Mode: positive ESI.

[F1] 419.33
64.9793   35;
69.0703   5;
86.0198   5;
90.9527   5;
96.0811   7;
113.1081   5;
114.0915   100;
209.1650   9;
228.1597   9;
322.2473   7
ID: By mass alone: 114.0915 C6H12NO+, 96.0811 C6H10N+, 69.0703 C5H9+. RT 2.4 min.

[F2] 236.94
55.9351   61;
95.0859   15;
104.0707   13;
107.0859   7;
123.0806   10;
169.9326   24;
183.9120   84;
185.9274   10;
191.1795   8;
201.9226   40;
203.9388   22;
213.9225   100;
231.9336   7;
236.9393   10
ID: Likely inorganic or metal-containing ion. RT 2.5 min.

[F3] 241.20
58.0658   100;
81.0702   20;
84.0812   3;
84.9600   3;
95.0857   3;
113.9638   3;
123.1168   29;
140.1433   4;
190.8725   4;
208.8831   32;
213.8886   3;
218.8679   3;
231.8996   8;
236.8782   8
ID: By mass alone: 123.1168 C9H15+, 81.0702 C6H9+. RT 2.8 min.

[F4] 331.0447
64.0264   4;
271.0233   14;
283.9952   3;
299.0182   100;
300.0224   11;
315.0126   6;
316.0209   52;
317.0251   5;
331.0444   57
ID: No annotation. RT 2.3 min.

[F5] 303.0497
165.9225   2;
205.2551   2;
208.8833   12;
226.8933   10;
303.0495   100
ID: Likely inorganic or metal-containing ion. RT 2.2 min.

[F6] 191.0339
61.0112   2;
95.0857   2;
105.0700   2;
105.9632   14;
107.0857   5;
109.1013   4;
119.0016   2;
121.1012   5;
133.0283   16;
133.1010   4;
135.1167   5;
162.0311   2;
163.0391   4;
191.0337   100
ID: Not annotated. RT 2.6 min.

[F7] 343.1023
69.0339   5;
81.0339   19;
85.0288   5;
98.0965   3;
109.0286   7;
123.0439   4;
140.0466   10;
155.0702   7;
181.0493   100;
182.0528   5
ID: By mass alone: 155.0702 C8H11O3+, 109.0286 C6H5O2+, 85.0288 C4H5O2+, 81.0339 C5H5O+. RT 2.3 min.

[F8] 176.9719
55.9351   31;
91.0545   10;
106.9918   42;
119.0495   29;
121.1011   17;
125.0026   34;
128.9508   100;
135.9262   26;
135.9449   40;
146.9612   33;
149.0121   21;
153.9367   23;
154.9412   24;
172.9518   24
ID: Unknown. RT 2.7 min.

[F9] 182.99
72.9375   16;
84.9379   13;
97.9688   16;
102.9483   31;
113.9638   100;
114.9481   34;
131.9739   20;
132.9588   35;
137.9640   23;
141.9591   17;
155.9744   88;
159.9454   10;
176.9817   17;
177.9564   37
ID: Likely inorganic or metal-containing ion. RT 2.4 min.

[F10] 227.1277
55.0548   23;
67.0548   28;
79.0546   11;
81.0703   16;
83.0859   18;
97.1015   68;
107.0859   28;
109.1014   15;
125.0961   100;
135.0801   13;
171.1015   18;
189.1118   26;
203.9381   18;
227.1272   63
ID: By mass alone: 171.1015 C9H15O3+, 125.0961 C8H13O+, 109.1014 C8H13+, 107.0859 C8H11+, 97.1015 C7H13+, 83.0859 C6H11+, 81.0703 C6H9+, 79.0546 C6H7+, 67.0548 C5H7+. RT 2.2 min.

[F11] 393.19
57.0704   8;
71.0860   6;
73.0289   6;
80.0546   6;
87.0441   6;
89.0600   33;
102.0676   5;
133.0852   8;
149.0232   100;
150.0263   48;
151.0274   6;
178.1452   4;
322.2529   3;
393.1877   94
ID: By mass alone: 149.0232 C8H5O3+, 89.0600 C4H9O2+, 87.0441 C4H7O2+, 73.0289 C3H5O2+, 71.0860 C5H11+, 57.0704 C4H9+. RT 2.4 min.

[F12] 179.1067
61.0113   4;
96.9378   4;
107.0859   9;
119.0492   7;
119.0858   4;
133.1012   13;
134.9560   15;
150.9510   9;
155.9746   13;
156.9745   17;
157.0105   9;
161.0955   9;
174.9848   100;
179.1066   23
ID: By mass alone: 133.1012 C10H13+, 107.0859 C8H11+. RT 2.3 min.

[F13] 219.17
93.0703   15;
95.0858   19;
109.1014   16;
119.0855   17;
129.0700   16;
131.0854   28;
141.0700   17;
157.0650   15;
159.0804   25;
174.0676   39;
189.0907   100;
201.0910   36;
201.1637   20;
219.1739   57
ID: Unassigned. RT 2.2 min.

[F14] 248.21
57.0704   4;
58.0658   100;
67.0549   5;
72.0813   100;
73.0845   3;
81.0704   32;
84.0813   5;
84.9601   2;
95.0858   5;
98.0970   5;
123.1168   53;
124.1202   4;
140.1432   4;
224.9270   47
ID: By mass alone: 123.1168 C9H15+, 84.0813 C5H10N+, 81.0704 C6H9+, 72.0813 C4H10N+. RT 2.7 min.

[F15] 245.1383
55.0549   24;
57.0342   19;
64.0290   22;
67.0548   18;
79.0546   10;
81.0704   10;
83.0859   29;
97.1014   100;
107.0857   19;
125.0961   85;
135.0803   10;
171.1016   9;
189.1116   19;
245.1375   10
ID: By mass alone: 171.1016 C9H15O3+, 125.0961 C8H13O+, 107.0857 C8H11+, 97.1014 C7H13+, 83.0859 C6H11+, 81.0704 C6H9+, 79.0546 C6H7+, 67.0548 C5H7+. RT 2.2 min.

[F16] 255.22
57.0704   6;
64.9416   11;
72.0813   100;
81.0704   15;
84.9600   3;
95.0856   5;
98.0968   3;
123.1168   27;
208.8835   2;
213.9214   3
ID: By mass alone: 72.0813 C4H10N+. RT 2.8 min.

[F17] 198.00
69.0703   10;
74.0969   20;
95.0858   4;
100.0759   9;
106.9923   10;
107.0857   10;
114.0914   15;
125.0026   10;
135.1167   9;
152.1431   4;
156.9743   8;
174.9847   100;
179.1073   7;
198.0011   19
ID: No annotation. RT 2.6 min.

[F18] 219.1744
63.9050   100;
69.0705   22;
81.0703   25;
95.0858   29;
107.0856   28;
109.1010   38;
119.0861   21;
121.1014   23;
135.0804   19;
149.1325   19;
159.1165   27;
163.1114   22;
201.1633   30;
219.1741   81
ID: By mass alone: 149.1325 C11H17+, 135.0804 C9H11O+, 121.1014 C9H13+, 119.0861 C9H11+, 109.1010 C8H13+, 107.0856 C8H11+, 95.0858 C7H11+, 81.0703 C6H9+, 69.0705 C5H9+. RT 2.6 min.

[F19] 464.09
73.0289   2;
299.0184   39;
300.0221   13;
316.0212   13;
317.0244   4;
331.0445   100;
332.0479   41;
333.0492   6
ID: The ion is C21H19O12+. What was isolated is the M+1 isotope of that ion. RT 2.3 min.

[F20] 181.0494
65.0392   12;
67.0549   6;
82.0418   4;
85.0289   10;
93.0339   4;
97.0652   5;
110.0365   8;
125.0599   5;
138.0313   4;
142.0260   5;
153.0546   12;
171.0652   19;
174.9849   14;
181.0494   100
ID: By mass alone: 153.0546 C8H9O3+, 125.0599 C7H9O2+, 97.0652 C6H9O+, 93.0339 C6H5O+, 85.0289 C4H5O2+. RT 2.5 min.

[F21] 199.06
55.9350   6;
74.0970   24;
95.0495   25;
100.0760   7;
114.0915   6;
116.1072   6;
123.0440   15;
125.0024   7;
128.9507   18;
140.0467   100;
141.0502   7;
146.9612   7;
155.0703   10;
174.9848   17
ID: By mass alone: 155.0703 C8H11O3+, 123.0440 C7H7O2+, 95.0495 C6H7O+. RT 2.4 min.

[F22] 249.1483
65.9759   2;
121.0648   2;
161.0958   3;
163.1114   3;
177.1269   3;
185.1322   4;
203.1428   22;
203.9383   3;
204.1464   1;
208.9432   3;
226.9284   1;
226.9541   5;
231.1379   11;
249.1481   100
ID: By mass alone: 121.0648 C8H9O+. RT 2.6 min.

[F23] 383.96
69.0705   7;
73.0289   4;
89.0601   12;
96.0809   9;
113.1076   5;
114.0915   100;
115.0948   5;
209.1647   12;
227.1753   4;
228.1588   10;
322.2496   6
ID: By mass alone: 114.0915 C6H12NO+, 113.1076 C6H13N2+, 96.0809 C6H10N+, 89.0601 C4H9O2+, 69.0705 C5H9+. RT 2.4 min.

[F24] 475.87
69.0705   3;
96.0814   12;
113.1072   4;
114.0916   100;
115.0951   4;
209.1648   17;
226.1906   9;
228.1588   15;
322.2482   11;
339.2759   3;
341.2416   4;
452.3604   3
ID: By mass alone: 114.0916 C6H12NO+, 96.0814 C6H10N+. RT 2.5 min.

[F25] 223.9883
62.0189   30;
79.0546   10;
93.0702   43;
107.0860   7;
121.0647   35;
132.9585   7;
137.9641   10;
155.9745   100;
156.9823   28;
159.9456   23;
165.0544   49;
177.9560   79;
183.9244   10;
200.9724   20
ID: Likely inorganic or metal-containing ion. RT 2.6 min.

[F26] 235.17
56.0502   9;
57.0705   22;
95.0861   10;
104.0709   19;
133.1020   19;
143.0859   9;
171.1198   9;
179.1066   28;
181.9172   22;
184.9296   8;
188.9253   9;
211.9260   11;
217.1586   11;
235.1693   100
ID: By mass alone: 95.0861 C7H11+. RT 2.5 min.

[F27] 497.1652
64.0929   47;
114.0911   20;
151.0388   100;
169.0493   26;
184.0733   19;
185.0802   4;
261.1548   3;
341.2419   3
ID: By mass alone: 151.0388 C8H7O3+, 114.0911 C6H12NO+. RT 2.5 min.

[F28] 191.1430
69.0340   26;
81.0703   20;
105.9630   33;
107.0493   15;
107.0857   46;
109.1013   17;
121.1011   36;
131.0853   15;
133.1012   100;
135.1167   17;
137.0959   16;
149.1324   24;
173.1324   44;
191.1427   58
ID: By mass alone: 173.1324 C13H17+, 149.1324 C11H17+, 135.1167 C10H15+, 133.1012 C10H13+, 121.1011 C9H13+, 109.1013 C8H13+, 107.0857 C8H11+, 107.0493 C7H7O+, 81.0703 C6H9+, 69.0340 C4H5O+. RT 2.4 min.

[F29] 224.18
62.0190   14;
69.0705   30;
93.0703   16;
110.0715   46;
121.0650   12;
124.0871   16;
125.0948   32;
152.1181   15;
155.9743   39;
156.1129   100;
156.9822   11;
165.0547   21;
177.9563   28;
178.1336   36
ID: No confident match or formula. RT 2.5 min.

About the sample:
Source: Euphorbiaceae
Acquired on: Q-Exactive Plus
Preparation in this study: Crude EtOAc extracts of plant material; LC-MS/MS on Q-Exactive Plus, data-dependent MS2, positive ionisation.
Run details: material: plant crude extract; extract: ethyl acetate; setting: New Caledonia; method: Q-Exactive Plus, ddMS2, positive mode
Data set: New Caledonian Euphorbiaceae part2
